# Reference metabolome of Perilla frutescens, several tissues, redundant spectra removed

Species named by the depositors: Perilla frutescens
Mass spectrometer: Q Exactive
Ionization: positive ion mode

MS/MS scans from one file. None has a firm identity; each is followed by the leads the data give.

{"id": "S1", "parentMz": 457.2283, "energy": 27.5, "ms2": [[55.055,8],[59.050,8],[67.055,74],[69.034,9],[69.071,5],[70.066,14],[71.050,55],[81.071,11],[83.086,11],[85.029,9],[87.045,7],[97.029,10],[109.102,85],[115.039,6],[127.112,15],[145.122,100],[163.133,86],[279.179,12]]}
By mass alone: 163.133 C8H19O3+, 145.122 C8H17O2+, 127.112 C8H15O+, 115.039 C5H7O3+, 109.102 C8H13+, 97.029 C5H5O2+, 85.029 C4H5O2+, 81.071 C6H9+.

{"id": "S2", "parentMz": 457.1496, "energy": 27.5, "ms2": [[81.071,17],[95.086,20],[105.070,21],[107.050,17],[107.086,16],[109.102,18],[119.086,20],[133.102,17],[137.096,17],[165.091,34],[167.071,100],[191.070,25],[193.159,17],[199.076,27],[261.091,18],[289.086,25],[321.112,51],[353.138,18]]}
Ranked ion formulas (unconfirmed): C24H25O9+ (88% of fragment height). The first would be C24H24O9 as [M+H]+. Assuming C24H25O9+: main product ions: 353.138 C21H21O5+, 321.112 C20H17O4+, 289.086 C19H13O3+, 261.091 C18H13O2+, 199.076 C13H11O2+, 191.070 C11H11O3+, 167.071 C9H11O3+, 165.091 C10H13O2+, 137.096 C9H13O+, 133.102 C10H13+, 119.086 C9H11+, 109.102 C8H13+, 107.086 C8H11+, 107.050 C7H7O+, 105.070 C8H9+, 95.086 C7H11+, 81.071 C6H9+.

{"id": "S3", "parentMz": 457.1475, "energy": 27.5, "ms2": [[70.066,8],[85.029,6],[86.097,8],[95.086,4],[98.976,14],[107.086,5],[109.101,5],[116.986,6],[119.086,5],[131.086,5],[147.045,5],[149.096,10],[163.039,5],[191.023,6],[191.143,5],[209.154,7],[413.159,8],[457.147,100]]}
Precursor loses CO2 to 413.159. By mass alone: 149.096 C10H13O+, 131.086 C10H11+, 119.086 C9H11+, 109.101 C8H13+, 107.086 C8H11+, 95.086 C7H11+, 85.029 C4H5O2+.

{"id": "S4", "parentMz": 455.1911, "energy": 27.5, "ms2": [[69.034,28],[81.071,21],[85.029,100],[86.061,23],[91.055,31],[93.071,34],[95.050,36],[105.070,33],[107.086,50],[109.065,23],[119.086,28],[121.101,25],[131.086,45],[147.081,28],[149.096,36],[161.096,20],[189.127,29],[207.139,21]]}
Tentative composition C22H31O10+. Estimated probability 0.78.
Annotated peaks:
- 207.139 = C13H19O2+
- 189.127 = C13H17O+
- 161.096 = C11H13O+
- 149.096 = C10H13O+
- 147.081 = C10H11O+
- 131.086 = C10H11+
- 121.101 = C9H13+
- 119.086 = C9H11+
- 109.065 = C7H9O+
- 107.086 = C8H11+
- 105.070 = C8H9+
- 95.050 = C6H7O+
- 93.071 = C7H9+
- 91.055 = C7H7+
- 85.029 = C4H5O2+
- 81.071 = C6H9+
- 69.034 = C4H5O+

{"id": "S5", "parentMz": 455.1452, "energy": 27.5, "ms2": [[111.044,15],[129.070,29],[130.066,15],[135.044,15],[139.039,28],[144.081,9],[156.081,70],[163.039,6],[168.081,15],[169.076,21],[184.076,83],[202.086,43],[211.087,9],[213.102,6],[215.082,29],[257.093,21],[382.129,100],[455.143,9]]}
Ranked ion formulas (unconfirmed): C23H23N2O8+ (100% of fragment height). The first would be C23H22N2O8 as [M+H]+. Assuming C23H23N2O8+: peaks explained: 382.129 C21H20NO6+, 257.093 C14H13N2O3+, 215.082 C12H11N2O2+, 213.102 C13H13N2O+, 211.087 C13H11N2O+, 202.086 C12H12NO2+, 184.076 C12H10NO+, 169.076 C11H9N2+, 168.081 C12H10N+, 163.039 C9H7O3+, 156.081 C11H10N+, 144.081 C10H10N+, 139.039 C7H7O3+, 135.044 C8H7O2+, 130.066 C9H8N+, 129.070 C10H9+, 111.044 C6H7O2+.

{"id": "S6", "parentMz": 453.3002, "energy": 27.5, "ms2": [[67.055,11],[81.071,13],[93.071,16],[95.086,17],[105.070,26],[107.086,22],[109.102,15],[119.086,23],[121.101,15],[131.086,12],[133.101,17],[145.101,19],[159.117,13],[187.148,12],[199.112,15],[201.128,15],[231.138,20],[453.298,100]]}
By mass alone: 159.117 C12H15+, 145.101 C11H13+, 133.101 C10H13+, 131.086 C10H11+, 121.101 C9H13+, 119.086 C9H11+, 109.102 C8H13+, 107.086 C8H11+, 105.070 C8H9+, 95.086 C7H11+, 93.071 C7H9+.

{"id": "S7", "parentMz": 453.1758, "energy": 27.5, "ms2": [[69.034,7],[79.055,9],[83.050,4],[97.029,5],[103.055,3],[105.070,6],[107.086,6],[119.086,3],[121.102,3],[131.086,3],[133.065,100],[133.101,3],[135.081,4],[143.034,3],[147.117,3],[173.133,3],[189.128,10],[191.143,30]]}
Tentative composition C22H29O10+. Estimated probability 0.87.
Annotated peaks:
- 191.143 = C13H19O+
- 189.128 = C13H17O+
- 135.081 = C9H11O+
- 133.065 = C9H9O+
- 107.086 = C8H11+
- 105.070 = C8H9+
- 97.029 = C5H5O2+
- 79.055 = C6H7+
- 69.034 = C4H5O+

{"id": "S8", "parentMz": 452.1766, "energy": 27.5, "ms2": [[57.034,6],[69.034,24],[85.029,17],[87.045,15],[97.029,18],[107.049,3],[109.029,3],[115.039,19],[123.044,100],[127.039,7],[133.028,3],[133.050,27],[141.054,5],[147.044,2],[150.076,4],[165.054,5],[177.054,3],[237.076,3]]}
[M+NH4]+ of C18H26O12; a weak lead is OCc1ccc(OC2OC(COC3OCC(O)(CO)C3O)C(O)C(O)C2O)c(O)c1 or something close to it. Estimated probability 0.51.
Annotated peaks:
- 165.054 = C9H9O3+
- 150.076 = C5H12NO4+
- 141.054 = C7H9O3+
- 133.050 = C5H9O4+
- 127.039 = C6H7O3+
- 123.044 = C7H7O2+
- 115.039 = C5H7O3+
- 97.029 = C5H5O2+
- 87.045 = C4H7O2+
- 85.029 = C4H5O2+
- 69.034 = C4H5O+
- 57.034 = C3H5O+
